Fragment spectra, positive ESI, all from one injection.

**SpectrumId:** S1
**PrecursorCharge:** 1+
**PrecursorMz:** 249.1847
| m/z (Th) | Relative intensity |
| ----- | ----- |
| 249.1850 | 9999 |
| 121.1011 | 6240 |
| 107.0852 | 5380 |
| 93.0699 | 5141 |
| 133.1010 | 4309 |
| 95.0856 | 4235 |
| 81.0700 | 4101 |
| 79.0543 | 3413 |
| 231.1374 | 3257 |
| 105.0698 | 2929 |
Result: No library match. No formula scored well. By mass alone: 133.1010 C10H13+, 121.1011 C9H13+, 107.0852 C8H11+, 105.0698 C8H9+, 95.0856 C7H11+, 93.0699 C7H9+, 81.0700 C6H9+, 79.0543 C6H7+. It comes off at 3.9 min.

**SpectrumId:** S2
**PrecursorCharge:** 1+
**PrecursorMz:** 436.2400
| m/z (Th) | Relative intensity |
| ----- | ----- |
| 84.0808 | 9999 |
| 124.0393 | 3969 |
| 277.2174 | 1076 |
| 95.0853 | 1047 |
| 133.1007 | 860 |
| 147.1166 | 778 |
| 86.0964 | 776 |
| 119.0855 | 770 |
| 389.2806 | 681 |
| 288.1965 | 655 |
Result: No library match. No formula scored well. By mass alone: 147.1166 C11H15+, 133.1007 C10H13+, 124.0393 C6H6NO2+, 119.0855 C9H11+, 95.0853 C7H11+, 86.0964 C5H12N+, 84.0808 C5H10N+. Possible markers: 84.0808 (lysine or pipecolate immonium). It comes off at 3.8 min.

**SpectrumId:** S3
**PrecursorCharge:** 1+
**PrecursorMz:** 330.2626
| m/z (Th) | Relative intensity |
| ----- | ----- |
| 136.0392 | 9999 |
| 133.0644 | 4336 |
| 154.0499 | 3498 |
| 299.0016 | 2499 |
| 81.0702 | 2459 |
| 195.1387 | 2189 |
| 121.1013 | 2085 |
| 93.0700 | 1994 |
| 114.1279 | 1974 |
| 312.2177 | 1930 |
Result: Ion formula probably C18H36NO4+. It comes off at 4.0 min.

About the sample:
Source: Mus musculus
Mass spectrometer: Q Exactive
Study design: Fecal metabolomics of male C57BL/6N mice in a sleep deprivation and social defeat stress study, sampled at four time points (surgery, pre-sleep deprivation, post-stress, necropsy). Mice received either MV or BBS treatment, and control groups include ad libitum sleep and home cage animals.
Run details: material: stool; latitude and longitude as deposited: 42.06 N, 87.67 W; extract: methanol-water (1:1); time: necropsy; sleep: sleep deprivation; method: C18 reverse phase, positive mode, Q Exactive; treatment: BBS (control); strain: C57BL/6N
Title: ONR Primary - Stool
Tags: sleep, GNPS, ONR, Stool, Metabolomics
